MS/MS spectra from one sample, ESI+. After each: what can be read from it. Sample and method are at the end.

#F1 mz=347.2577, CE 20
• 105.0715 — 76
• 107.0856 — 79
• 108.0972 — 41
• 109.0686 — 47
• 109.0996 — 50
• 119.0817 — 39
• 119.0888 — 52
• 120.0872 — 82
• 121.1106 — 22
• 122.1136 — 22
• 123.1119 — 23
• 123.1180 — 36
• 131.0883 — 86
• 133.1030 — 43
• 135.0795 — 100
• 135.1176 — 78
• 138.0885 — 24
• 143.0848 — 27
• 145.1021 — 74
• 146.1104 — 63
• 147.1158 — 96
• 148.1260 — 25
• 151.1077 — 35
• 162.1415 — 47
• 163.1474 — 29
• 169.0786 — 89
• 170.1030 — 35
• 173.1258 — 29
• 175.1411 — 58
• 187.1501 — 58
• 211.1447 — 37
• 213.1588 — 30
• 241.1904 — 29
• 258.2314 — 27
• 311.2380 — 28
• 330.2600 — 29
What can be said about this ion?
Tentative composition C22H35O3+. Some main peaks are unassigned, so the spectrum may be mixed. Eluted at 80 s.

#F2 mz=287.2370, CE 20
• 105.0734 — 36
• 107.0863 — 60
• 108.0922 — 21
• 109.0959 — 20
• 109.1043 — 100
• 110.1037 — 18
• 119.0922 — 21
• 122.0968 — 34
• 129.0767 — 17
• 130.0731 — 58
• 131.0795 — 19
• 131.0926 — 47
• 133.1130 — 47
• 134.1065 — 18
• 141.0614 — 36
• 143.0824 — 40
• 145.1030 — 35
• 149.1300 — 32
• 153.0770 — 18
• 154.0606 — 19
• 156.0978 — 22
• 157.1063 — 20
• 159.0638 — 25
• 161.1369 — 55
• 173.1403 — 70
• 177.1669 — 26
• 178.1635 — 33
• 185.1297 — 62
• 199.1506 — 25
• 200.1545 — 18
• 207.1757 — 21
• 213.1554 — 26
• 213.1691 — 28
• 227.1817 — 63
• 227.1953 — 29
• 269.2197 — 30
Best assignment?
The ion is C20H31O+. This scan alone may not settle the call. Some main peaks are unassigned, so the spectrum may be mixed. Eluted at 80 s.

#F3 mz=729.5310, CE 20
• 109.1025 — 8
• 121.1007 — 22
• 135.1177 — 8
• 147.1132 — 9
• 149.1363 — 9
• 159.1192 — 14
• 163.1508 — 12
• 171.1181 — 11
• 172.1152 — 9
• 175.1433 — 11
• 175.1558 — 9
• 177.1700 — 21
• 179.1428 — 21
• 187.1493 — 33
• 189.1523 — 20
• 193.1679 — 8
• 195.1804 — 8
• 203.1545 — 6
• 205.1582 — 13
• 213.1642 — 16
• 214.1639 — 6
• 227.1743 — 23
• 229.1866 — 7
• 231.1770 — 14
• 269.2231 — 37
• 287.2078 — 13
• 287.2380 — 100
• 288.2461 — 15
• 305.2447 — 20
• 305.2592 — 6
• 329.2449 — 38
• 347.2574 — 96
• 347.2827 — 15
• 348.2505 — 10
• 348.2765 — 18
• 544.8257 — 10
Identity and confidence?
By mass alone: 135.1177 C10H15+, 109.1025 C8H13+. Eluted at 79 s.

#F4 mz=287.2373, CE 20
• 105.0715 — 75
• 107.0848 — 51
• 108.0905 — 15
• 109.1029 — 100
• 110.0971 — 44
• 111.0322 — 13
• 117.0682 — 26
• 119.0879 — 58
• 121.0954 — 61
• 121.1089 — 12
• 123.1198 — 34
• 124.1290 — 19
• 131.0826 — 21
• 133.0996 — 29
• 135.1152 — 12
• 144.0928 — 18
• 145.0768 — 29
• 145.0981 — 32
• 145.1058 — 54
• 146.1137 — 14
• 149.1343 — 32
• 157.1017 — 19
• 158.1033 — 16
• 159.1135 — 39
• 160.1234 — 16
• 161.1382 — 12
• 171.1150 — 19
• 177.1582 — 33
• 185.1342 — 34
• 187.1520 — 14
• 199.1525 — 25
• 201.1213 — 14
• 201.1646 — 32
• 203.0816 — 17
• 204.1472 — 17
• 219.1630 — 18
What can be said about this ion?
Tentative composition C20H31O+. Some main peaks are unassigned, so the spectrum may be mixed. Eluted at 81 s.

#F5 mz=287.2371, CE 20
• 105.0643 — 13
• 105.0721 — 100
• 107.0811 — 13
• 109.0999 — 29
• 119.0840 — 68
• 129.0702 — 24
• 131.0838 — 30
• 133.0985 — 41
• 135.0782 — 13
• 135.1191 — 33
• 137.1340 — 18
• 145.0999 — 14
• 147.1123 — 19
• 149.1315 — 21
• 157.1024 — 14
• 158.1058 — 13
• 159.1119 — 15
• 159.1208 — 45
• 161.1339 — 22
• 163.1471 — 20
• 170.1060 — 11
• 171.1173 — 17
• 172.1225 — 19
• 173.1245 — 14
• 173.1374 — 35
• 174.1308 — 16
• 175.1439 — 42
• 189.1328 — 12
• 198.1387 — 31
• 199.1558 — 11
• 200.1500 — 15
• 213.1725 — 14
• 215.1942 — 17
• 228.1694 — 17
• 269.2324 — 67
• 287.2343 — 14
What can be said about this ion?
The ion is C20H31O+. Some main peaks are unassigned, so the spectrum may be mixed. Eluted at 80 s.

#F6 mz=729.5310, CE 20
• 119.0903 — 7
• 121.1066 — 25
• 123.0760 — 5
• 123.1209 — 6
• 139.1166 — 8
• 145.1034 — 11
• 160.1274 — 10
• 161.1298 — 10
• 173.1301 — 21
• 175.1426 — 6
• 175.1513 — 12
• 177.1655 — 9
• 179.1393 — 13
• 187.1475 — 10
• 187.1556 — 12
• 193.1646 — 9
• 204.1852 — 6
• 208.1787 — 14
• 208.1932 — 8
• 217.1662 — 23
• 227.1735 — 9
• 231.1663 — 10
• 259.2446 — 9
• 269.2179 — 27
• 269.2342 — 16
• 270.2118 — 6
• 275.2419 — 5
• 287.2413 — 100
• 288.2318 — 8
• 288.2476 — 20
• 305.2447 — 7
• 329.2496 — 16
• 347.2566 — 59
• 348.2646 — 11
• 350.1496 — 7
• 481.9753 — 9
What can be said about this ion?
Unknown. Eluted at 80 s.

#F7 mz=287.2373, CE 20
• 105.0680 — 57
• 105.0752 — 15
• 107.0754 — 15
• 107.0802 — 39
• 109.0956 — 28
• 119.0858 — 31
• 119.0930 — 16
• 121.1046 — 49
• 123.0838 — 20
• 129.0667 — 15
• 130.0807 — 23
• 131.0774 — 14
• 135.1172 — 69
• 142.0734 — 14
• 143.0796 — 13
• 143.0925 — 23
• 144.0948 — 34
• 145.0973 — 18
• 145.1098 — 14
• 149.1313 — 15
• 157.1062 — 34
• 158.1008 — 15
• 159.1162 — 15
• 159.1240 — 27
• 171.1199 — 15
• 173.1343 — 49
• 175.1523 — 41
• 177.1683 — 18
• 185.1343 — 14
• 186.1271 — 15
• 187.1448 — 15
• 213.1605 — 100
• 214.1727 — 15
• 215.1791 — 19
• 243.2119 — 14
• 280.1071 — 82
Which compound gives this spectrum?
Tentative composition C20H31O+. Some main peaks are unassigned, so the spectrum may be mixed. Eluted at 81 s.

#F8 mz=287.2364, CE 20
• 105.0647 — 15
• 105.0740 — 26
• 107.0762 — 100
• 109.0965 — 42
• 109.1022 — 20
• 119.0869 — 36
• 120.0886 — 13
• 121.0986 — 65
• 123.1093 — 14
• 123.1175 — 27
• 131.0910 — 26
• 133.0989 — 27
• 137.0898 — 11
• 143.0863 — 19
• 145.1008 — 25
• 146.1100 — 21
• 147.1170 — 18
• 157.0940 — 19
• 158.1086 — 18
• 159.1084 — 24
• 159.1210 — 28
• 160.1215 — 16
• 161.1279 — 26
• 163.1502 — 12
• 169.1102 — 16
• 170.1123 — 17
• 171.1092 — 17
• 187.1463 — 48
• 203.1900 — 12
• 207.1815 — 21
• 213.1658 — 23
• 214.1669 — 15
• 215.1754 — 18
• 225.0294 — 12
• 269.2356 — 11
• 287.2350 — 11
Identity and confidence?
The ion is C20H31O+. This ion alone may not settle the call. Some main peaks are unassigned, so the spectrum may be mixed. Eluted at 82 s.

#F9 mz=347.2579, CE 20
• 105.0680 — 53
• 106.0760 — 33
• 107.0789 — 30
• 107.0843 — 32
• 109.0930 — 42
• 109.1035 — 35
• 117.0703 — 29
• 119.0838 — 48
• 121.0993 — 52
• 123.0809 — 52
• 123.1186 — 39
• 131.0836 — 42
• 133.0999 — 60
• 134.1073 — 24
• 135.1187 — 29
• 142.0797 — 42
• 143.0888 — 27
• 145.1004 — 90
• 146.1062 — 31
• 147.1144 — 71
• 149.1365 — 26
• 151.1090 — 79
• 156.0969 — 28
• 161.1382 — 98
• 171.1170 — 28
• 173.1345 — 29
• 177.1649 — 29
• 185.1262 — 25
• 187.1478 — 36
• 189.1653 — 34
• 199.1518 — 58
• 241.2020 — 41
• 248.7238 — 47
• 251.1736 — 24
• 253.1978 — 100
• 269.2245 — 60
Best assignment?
The ion is C22H35O3+. Some main peaks are unassigned, so the spectrum may be mixed. Eluted at 79 s.

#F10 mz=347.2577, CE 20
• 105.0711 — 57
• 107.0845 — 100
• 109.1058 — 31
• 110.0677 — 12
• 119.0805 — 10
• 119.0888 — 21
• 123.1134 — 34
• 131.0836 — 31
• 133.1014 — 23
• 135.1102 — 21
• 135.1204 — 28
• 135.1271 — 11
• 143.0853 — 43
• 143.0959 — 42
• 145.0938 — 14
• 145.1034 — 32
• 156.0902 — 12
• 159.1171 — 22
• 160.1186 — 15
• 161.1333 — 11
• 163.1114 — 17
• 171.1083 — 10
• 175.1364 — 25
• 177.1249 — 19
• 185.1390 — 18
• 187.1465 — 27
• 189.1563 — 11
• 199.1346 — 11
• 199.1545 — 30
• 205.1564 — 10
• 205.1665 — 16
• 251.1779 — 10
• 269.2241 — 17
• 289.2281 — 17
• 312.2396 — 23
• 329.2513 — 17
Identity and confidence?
Tentative composition C22H35O3+. Some main peaks are unassigned, so the spectrum may be mixed. Eluted at 80 s.

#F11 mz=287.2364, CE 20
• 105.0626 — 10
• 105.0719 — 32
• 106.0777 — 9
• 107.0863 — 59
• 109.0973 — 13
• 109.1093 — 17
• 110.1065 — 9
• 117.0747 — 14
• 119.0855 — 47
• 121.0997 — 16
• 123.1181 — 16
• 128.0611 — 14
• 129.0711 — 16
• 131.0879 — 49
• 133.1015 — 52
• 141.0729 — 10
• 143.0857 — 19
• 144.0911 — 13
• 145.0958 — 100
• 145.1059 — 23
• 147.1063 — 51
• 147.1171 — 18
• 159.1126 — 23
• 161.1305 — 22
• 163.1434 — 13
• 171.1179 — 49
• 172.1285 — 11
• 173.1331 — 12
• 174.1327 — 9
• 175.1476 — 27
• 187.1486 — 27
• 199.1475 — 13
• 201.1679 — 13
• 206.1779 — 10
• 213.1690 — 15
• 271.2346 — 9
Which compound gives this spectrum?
The ion is C20H31O+. Some main peaks are unassigned, so the spectrum may be mixed. Eluted at 82 s.

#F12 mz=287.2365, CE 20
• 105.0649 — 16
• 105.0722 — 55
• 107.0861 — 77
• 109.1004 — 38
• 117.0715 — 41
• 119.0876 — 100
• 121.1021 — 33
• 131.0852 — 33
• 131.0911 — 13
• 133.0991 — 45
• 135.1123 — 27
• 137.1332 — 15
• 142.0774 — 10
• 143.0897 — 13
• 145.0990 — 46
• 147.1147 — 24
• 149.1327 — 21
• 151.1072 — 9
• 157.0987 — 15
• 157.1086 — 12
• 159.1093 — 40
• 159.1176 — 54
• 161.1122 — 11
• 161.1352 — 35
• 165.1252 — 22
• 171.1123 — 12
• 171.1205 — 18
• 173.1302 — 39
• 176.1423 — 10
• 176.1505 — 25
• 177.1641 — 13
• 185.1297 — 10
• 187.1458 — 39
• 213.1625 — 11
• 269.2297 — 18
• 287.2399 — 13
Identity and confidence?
The ion is C20H31O+. This ion alone may not settle the call. Some main peaks are unassigned, so the spectrum may be mixed. Eluted at 82 s.

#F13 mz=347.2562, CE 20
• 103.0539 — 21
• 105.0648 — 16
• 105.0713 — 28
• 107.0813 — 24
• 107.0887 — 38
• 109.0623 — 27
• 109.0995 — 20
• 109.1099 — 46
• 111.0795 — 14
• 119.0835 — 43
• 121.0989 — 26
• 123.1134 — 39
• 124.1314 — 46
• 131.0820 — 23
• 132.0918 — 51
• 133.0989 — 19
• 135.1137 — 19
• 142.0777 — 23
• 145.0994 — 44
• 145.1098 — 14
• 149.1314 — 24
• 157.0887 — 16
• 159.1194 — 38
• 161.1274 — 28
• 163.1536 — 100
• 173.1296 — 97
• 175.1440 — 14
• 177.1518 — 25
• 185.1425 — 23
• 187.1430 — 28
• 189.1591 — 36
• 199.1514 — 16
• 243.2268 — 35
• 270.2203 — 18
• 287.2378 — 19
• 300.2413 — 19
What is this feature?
Tentative composition C22H35O3+. Some main peaks are unassigned, so the spectrum may be mixed. Eluted at 81 s.

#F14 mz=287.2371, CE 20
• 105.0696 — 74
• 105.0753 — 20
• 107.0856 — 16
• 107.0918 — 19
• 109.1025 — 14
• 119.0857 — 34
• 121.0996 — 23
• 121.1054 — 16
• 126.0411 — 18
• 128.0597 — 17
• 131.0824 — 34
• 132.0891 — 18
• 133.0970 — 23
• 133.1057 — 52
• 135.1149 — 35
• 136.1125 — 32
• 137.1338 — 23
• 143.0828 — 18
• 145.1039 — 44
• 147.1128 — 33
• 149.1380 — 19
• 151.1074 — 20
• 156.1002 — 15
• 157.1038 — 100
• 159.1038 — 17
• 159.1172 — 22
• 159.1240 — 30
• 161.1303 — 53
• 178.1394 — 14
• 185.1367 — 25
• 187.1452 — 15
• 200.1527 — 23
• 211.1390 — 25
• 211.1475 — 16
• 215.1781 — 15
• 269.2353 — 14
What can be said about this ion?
Tentative composition C20H31O+. Some main peaks are unassigned, so the spectrum may be mixed. Eluted at 79 s.

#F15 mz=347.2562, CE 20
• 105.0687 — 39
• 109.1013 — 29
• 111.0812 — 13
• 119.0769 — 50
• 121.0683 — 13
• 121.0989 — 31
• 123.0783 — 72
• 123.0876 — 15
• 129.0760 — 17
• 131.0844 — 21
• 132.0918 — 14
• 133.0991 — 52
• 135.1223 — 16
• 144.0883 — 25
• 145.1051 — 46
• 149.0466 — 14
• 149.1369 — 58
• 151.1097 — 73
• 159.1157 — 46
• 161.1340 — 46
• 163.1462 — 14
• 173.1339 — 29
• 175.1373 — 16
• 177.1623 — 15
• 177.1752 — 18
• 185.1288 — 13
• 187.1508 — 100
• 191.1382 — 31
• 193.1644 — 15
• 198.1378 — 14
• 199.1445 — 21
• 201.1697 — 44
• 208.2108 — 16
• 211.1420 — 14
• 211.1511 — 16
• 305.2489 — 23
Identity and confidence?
Tentative composition C22H35O3+. Some main peaks are unassigned, so the spectrum may be mixed. Eluted at 81 s.

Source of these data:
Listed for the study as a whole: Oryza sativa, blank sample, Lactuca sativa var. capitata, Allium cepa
MS platform: Waters Xevo G2 Q-Tof
This injection: tissue: leaf, stem; growth med: soil (promix and vermiculite); organism: Stevia rebaudiana
Data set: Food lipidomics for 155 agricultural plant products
